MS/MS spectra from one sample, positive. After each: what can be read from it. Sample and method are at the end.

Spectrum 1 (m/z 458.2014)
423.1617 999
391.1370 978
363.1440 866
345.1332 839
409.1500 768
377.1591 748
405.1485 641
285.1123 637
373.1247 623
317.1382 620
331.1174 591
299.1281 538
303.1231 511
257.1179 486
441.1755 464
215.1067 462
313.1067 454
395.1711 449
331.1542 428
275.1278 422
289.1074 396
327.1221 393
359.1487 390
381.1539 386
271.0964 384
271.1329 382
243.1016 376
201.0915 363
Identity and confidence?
Ion C21H32NO10+, likely [M+NH4]+ of C21H28O10; structure open. Retention time: 373 s.

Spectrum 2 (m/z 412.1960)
377.1591 999
395.1708 597 C20H27O8+ loss of NH3
331.1539 543
349.1642 477
359.1486 432
317.1386 431 C18H21O5+ loss of C2H9NO3
299.1282 346 C18H19O4+
363.1439 335 C19H23O7+ loss of CH7NO
345.1332 320 C19H21O6+ loss of CH9NO2
271.1328 305 C17H19O3+
313.1434 296 C19H21O4+ loss of CH9NO4
289.1435 262 C17H21O4+
335.1488 245
285.1487 226 C18H21O3+
243.1380 220 C16H19O2+
229.1223 216 C15H17O2+
257.1174 216
303.1591 215 C18H23O4+
285.1124 172 C17H17O4+
303.1230 168 C17H19O5+
215.1061 166
173.0959 165 C12H13O+
327.1222 163
211.1126 160 C15H15O+
377.1970 157
227.1073 155
275.1276 155 C16H19O4+
359.1863 153
Best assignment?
Ion C20H30NO8+, likely [M+NH4]+ of C20H26O8; structure open. Retention time: 367 s.

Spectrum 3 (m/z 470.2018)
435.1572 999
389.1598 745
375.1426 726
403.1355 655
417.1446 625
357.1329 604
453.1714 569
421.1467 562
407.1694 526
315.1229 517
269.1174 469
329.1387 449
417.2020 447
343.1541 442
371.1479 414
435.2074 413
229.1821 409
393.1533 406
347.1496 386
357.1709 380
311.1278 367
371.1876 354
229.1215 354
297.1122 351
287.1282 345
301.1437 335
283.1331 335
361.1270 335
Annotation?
Ion C22H32NO10+, likely [M+NH4]+ of C22H28O10; structure open. Retention time: 364 s.

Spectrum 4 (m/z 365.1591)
365.1589 999 C19H25O7+ (precursor)
347.1490 450 C19H23O6+ loss of H2O
287.1282 389 C17H19O4+ loss of C2H6O3
301.1437 380 C18H21O4+ loss of CH2O2 + H2O
259.1332 360 C16H19O3+
227.1066 352 C15H15O2+
319.1541 341 C18H23O5+ loss of CH2O2
241.1221 337 C16H17O2+
157.1011 328 C12H13+
329.1383 325
347.1860 316
213.1272 294 C15H17O+
245.1170 289 C15H17O3+
305.1388 287 C17H21O5+ loss of C2H4O2
301.1801 287
171.1167 281 C13H15+
199.1118 277 C14H15O+
273.1490 263 C17H21O3+ loss of C2H4O4
255.1381 260 C17H19O2+
135.0805 247 C9H11O+
203.1063 245 C13H15O2+
329.1749 245
217.1219 239
333.1352 238
213.0913 237 C14H13O2+
185.0960 234 C13H13O+
231.1377 232 C15H19O2+
159.1170 230 C12H15+
Annotation?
Ion C19H25O7+, likely [M+H]+ of C19H24O7; structure open. Retention time: 382 s.

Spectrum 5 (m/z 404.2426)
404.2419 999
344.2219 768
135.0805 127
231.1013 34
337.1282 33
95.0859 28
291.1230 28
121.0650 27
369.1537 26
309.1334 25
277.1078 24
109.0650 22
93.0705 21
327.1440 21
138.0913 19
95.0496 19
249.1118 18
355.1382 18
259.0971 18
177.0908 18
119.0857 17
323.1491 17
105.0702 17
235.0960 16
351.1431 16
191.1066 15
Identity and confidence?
Ion formula C23H34NO5+; adduct and structure open. Retention time: 364 s.

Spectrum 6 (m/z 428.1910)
393.1540 999
333.1334 737 C18H21O6+ loss of C2H9NO3
365.1596 644 C19H25O7+ loss of CH5NO2
411.1623 577
361.1281 572
379.1380 561
347.1489 557 C19H23O6+ loss of CH7NO3
375.1430 551
315.1224 534
375.1815 514
393.1926 459
287.1281 431 C17H19O4+
351.1438 401 C18H23O7+ loss of C2H7NO2
273.1126 359
329.1383 349 C19H21O5+ loss of CH9NO4
301.1074 347 C17H17O5+
315.1592 342 C19H23O4+
227.1074 342 C15H15O2+
301.1437 337 C18H21O4+
245.1172 335 C15H17O3+
319.1176 330 C17H19O6+
305.1384 315 C17H21O5+
255.1019 303
347.1859 295
231.1014 295 C14H15O3+
329.1752 280
259.1322 273
229.1223 271 C15H17O2+
Which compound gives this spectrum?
Ion C20H30NO9+, likely [M+NH4]+ of C20H26O9; structure open. Retention time: 367 s.

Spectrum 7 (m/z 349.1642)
349.1650 999 C19H25O6+ (precursor)
331.1543 587 C19H23O5+ loss of H2O
285.1488 465 C18H21O3+ loss of CH2O2 + H2O
303.1594 439 C18H23O4+ loss of CH2O2
243.1375 357
257.1541 329 C17H21O2+ loss of C2H4O4
271.1334 297 C17H19O3+ loss of C2H6O3
157.1011 286 C12H13+
229.1221 280 C15H17O2+
225.1274 270 C16H17O+
289.1442 268 C17H21O4+ loss of C2H4O2
313.1433 260
171.1166 239 C13H15+
215.1067 234 C14H15O2+
145.1011 221 C11H13+
187.1122 218 C13H15O+
257.1178 214 C16H17O3+ loss of C3H8O3
183.1166 209 C14H15+
331.1917 199
197.1324 198 C15H17+
243.1005 198
169.1010 195 C13H13+
201.0908 194 C13H13O2+
119.0857 190 C9H11+
211.1119 189 C15H15O+
229.0860 186 C14H13O3+
317.1424 182
199.1117 182 C14H15O+
Annotation?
Ion C19H25O6+, likely [M+H]+ of C19H24O6; structure open. Retention time: 373 s.

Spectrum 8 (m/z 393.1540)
299.1280 999 C18H19O4+ loss of C2H6O4
271.1330 997 C17H19O3+
317.1386 990 C18H21O5+ loss of C2H4O3
377.1566 943
331.1541 896 C19H23O5+ loss of CH2O3
229.1219 736
313.1431 733
257.1172 725 C16H17O3+
215.1072 672 C14H15O2+
173.0959 665 C12H13O+
243.1379 665 C16H19O2+
253.1223 660 C17H17O2+
171.1168 658 C13H15+
359.1485 656
363.1462 651
211.1120 649 C15H15O+
285.1486 627 C18H21O3+
345.1339 613 C19H21O6+ loss of CH4O2
289.1436 592 C17H21O4+
161.0961 577 C11H13O+
119.0858 569 C9H11+
349.1652 564 C19H25O6+ loss of CO2
157.1009 562 C12H13+
93.0703 549 C7H9+
187.1117 545 C13H15O+
225.1277 522 C16H17O+
285.1123 516 C17H17O4+
303.1236 508 C17H19O5+ loss of C3H6O3
Annotation?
Ion C20H25O8+, likely [M+H]+ of C20H24O8; structure open. Retention time: 379 s.

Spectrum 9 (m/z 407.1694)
407.1688 999 C21H27O8+ (precursor)
117.0548 518 C5H9O3+
389.1595 305 C21H25O7+ loss of H2O
329.1384 247 C19H21O5+ loss of C2H6O3
343.1539 245
311.1277 240 C19H19O4+ loss of C2H8O4
283.1328 232 C18H19O3+
241.1225 217 C16H17O2+
301.1436 198 C18H21O4+
255.1379 195 C17H19O2+
375.1469 195
361.1648 194 C20H25O6+ loss of CH2O2
269.1174 190 C17H17O3+
371.1470 185
227.1068 173 C15H15O2+
389.1984 171
109.0650 165 C7H9O+
199.1119 161 C14H15O+
315.1594 160 C19H23O4+ loss of C2H4O4
297.1481 155
157.1014 155 C12H13+
173.0958 151 C12H13O+
211.1116 150 C15H15O+
147.0802 149 C10H11O+
119.0857 148 C9H11+
223.1125 146 C16H15O+
325.1430 145
287.1281 142 C17H19O4+
What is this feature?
Ion C21H27O8+, likely [M+H]+ of C21H26O8; structure open. Retention time: 376 s.

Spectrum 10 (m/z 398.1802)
363.1432 999
335.1490 754 C18H23O6+ loss of CH5NO2
381.1540 710
363.1812 642
303.1229 525 C17H19O5+ loss of C2H9NO3
317.1384 523 C18H21O5+ loss of CH7NO3
345.1703 490
349.1281 465 C18H21O7+ loss of CH7NO
257.1175 403 C16H17O3+
317.1750 366
345.1328 358
321.1336 344 C17H21O6+ loss of C2H7NO2
331.1177 343 C18H19O6+ loss of CH9NO2
285.1126 324 C17H17O4+
275.1281 318 C16H19O4+
289.1439 307 C17H21O4+
381.1930 305
303.1591 282 C18H23O4+ loss of CH5NO4
229.1219 274
243.1017 265
285.1485 263 C18H21O3+
271.1331 263 C17H19O3+
215.1070 262 C14H15O2+
299.1643 262
261.1122 262 C15H17O4+
398.1770 220
243.1379 200 C16H19O2+
271.0969 197 C16H15O4+
Identity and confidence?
Ion C19H28NO8+, likely [M+NH4]+ of C19H24O8; structure open. Retention time: 374 s.

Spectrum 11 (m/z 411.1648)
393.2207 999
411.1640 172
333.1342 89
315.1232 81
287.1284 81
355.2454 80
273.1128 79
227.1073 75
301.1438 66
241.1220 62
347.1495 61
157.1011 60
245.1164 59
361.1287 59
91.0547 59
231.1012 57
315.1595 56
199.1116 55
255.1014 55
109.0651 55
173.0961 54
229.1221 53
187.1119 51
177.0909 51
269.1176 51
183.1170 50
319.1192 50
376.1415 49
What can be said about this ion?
Ion C20H27O9+, likely [M+H]+ of C20H26O9; structure open. Much of the strong signal is not assigned to this ion. Retention time: 369 s.

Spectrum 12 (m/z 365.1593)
365.1594 999 C19H25O7+ (precursor)
347.1493 593 C19H23O6+ loss of H2O
301.1439 570 C18H21O4+ loss of CH2O2 + H2O
241.1221 447 C16H17O2+
319.1549 439 C18H23O5+ loss of CH2O2
287.1282 415 C17H19O4+ loss of C2H6O3
329.1384 389 C19H21O5+ loss of 2 H2O
227.1066 360 C15H15O2+
259.1325 343
305.1395 337 C17H21O5+ loss of C2H4O2
255.1377 309 C17H19O2+
199.1116 302 C14H15O+
171.1168 295 C13H15+
157.1012 292 C12H13+
333.1378 271
173.0960 262 C12H13O+
213.1273 260 C15H17O+
283.1332 258 C18H19O3+ loss of CH6O4
107.0858 256 C8H11+
329.1756 252
245.1162 246
273.1492 245 C17H21O3+ loss of C2H4O4
217.1224 240 C14H17O2+
269.1177 238 C17H17O3+ loss of C2H8O4
347.1870 231
185.0960 222 C13H13O+
187.1114 222 C13H15O+
119.0856 219 C9H11+
Identity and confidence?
Ion C19H25O7+, likely [M+H]+ of C19H24O7; structure open. Retention time: 363 s.

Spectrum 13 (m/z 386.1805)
351.1436 999
291.1229 629 C16H19O5+ loss of C2H9NO3
305.1383 591 C17H21O5+ loss of CH7NO3
323.1490 558 C17H23O6+ loss of CH5NO2
369.1542 521
337.1282 489 C17H21O7+ loss of CH7NO
333.1330 461
273.1124 441 C16H17O4+
245.1169 440
319.1177 437 C17H19O6+ loss of CH9NO2
333.1702 371
231.1014 353
351.1808 349
309.1335 296 C16H21O6+ loss of C2H7NO2
263.1281 274 C15H19O4+
217.1220 252 C14H17O2+
203.1065 250 C13H15O2+
277.1437 247 C16H21O4+
305.1748 245
277.1076 228 C15H17O5+
301.1069 222 C17H17O5+ loss of CH11NO3
259.0968 217 C15H15O4+
287.1281 214 C17H19O4+ loss of CH9NO4
231.1373 211
213.0912 193
273.1484 191 C17H21O3+
119.0856 182 C9H11+
217.0867 181
Best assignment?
Ion C18H28NO8+, likely [M+NH4]+ of C18H24O8; structure open. Retention time: 371 s.

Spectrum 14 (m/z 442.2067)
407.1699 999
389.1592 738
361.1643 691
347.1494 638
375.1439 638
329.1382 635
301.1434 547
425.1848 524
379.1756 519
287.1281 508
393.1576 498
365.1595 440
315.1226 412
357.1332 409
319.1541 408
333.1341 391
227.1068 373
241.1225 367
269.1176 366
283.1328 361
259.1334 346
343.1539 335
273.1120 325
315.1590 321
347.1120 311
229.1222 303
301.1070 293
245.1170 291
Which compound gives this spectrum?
Ion C21H32NO9+, likely [M+NH4]+ of C21H28O9; structure open. Retention time: 374 s.

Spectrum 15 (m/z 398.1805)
363.1436 999
381.1543 674
363.1815 540
317.1387 534 C18H21O5+ loss of CH7NO3
335.1489 520 C18H23O6+ loss of CH5NO2
303.1231 519 C17H19O5+ loss of C2H9NO3
349.1281 441
345.1703 430
345.1332 387
257.1174 357 C16H17O3+
285.1125 336 C17H17O4+
317.1749 321
275.1280 312 C16H19O4+
289.1439 311 C17H21O4+
331.1177 310 C18H19O6+ loss of CH9NO2
321.1332 289 C17H21O6+ loss of C2H7NO2
299.1646 271
229.1223 267 C15H17O2+
299.1283 250 C18H19O4+ loss of CH9NO4
243.1013 241
215.1068 229 C14H15O2+
271.1333 224 C17H19O3+
285.1486 221 C18H21O3+
261.1125 221 C15H17O4+
303.1593 217 C18H23O4+ loss of CH5NO4
243.1380 198 C16H19O2+
173.0960 192 C12H13O+
257.1536 186 C17H21O2+
Best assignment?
Ion C19H28NO8+, likely [M+NH4]+ of C19H24O8; structure open. Retention time: 363 s.

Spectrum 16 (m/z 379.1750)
379.1775 999 C20H27O7+ (precursor)
361.1672 600
315.1603 534 C19H23O4+ loss of CH2O2 + H2O
343.1553 468 C20H23O5+ loss of 2 H2O
301.1450 407 C18H21O4+ loss of C2H6O3
255.1390 384 C17H19O2+
227.1069 343 C15H15O2+
241.1220 341 C16H17O2+
333.1711 337 C19H25O5+ loss of CH2O2
297.1498 325 C19H21O3+ loss of CH6O4
283.1339 321 C18H19O3+ loss of C2H8O4
269.1545 293 C18H21O2+
273.1496 292 C17H21O3+
157.1012 291 C12H13+
319.1562 284
171.1169 276 C13H15+
255.1027 273
164.0702 248
301.1088 248 C17H17O5+ loss of C3H10O2
211.1122 246 C15H15O+
185.0958 244 C13H13O+
269.1185 240 C17H17O3+
173.0962 237 C12H13O+
135.0806 236 C9H11O+
187.1117 236 C13H15O+
273.1141 232
119.0858 231 C9H11+
215.1067 230 C14H15O2+
What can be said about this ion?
Ion C20H27O7+, likely [M+H]+ of C20H26O7; structure open. Retention time: 368 s.

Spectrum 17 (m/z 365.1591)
365.1586 999 C19H25O7+ (precursor)
287.1283 503 C17H19O4+ loss of C2H6O3
301.1439 481 C18H21O4+ loss of CH2O2 + H2O
319.1545 470 C18H23O5+ loss of CH2O2
347.1492 463 C19H23O6+ loss of H2O
241.1219 386
259.1332 363 C16H19O3+
227.1064 359 C15H15O2+
199.1114 355 C14H15O+
171.1167 345 C13H15+
213.1273 338 C15H17O+
157.1012 331 C12H13+
245.1160 316
329.1754 298
329.1381 283
347.1863 281
305.1396 280 C17H21O5+ loss of C2H4O2
159.1168 271 C12H15+
269.1177 265 C17H17O3+ loss of C2H8O4
273.1487 263 C17H21O3+ loss of C2H4O4
119.0857 256 C9H11+
301.1799 254
255.1377 243 C17H19O2+
333.1371 243
187.1116 235 C13H15O+
217.1222 231 C14H17O2+
287.1641 225 C18H23O3+ loss of CH2O4
185.0959 223 C13H13O+
Which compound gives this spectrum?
Ion C19H25O7+, likely [M+H]+ of C19H24O7; structure open. Retention time: 375 s.

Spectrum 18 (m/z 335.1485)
335.1484 999 C18H23O6+ (precursor)
317.1387 587 C18H21O5+ loss of H2O
289.1439 404 C17H21O4+ loss of CH2O2
243.1378 351 C16H19O2+ loss of C2H4O4
229.1219 333
299.1282 292 C18H19O4+ loss of 2 H2O
257.1168 280
271.1332 278 C17H19O3+ loss of CH2O2 + H2O
317.1750 254
187.1116 248 C13H15O+
215.1064 227 C14H15O2+
173.0958 226 C12H13O+
157.1010 220 C12H13+
211.1123 216 C15H15O+
145.1012 216 C11H13+
159.1167 214 C12H15+
171.1168 206 C13H15+
275.1296 200
201.1275 200 C14H17O+
119.0857 193 C9H11+
107.0857 188 C8H11+
271.1693 186
183.1168 185 C14H15+
143.0854 180 C11H11+
303.1287 179
105.0702 177 C8H9+
299.1645 174
201.0908 172 C13H13O2+
Annotation?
Ion C18H23O6+, likely [M+H]+ of C18H22O6; structure open. Retention time: 363 s.

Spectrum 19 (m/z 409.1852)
391.1783 999
313.1433 945
331.1545 883 C19H23O5+ loss of C2H6O3
409.1907 868 C21H29O8+ (precursor)
271.1334 844 C17H19O3+
285.1485 843 C18H21O3+
359.1494 675 C20H23O6+ loss of CH6O2
243.1378 670 C16H19O2+
327.1590 660
345.1708 650 C20H25O5+ loss of CH2O2 + H2O
253.1222 645
257.1168 640
373.1645 630
267.1380 627 C18H19O2+
215.1066 621 C14H15O2+
211.1121 619 C15H15O+
229.1226 618 C15H17O2+
243.1013 606 C15H15O3+
119.0858 596 C9H11+
187.1117 588 C13H15O+
331.1174 586
157.1012 585 C12H13+
225.1278 585 C16H17O+
239.1435 582 C17H19O+
171.1163 579 C13H15+
107.0858 556 C8H11+
197.1326 555 C15H17+
145.1012 552 C11H13+
What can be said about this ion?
Ion C21H29O8+, likely [M+H]+ of C21H28O8; structure open. Retention time: 381 s.

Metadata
Source given for the study: environmental samples
Instrument: Q Exactive
Preparation in this study: Seawater spiked with xenobiotics, stored at pH 2 or pH 7 for 20 h, solid phase extraction on PPL resin, LC-MS on Q Exactive.
Setting: coastal seawater pier
Time: 20 h
Material: seawater extracted on PPL resin
Dose: 0 ng
Storage ph: 2
Treatment: xenobiotic mix spike
Dataset: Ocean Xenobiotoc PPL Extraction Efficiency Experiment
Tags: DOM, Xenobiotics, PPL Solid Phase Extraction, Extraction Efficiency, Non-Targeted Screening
